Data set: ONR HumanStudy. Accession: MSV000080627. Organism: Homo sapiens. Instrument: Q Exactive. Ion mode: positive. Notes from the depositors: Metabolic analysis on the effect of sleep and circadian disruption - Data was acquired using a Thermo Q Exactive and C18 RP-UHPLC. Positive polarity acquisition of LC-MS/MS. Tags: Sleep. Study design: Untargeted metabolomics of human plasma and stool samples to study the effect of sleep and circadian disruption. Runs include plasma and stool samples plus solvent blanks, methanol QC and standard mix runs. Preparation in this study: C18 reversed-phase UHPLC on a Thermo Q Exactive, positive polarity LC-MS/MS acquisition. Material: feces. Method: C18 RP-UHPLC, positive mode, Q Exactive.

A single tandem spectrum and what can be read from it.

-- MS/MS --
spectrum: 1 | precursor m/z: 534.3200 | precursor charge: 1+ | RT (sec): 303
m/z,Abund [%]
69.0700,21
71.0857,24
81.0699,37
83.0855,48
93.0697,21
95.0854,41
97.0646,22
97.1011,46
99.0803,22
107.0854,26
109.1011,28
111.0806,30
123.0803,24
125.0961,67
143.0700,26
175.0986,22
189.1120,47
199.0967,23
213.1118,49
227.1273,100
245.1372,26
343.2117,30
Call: Ion formula probably C26H49NO8P+. This ion alone may not settle the call.
Peak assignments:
  69.0700 C5H9+
  71.0857 C5H11+
  81.0699 C6H9+
  83.0855 C6H11+
  93.0697 C7H9+
  95.0854 C7H11+
  97.0646 C6H9O+
  97.1011 C7H13+
  99.0803 C6H11O+
  107.0854 C8H11+
  109.1011 C8H13+
  111.0806 C7H11O+
  143.0700 C7H11O3+
  189.1120 C9H17O4+
  199.0967 C10H15O4+
  213.1118 C11H17O4+
  227.1273 C12H19O4+
  245.1372 C12H21O5+
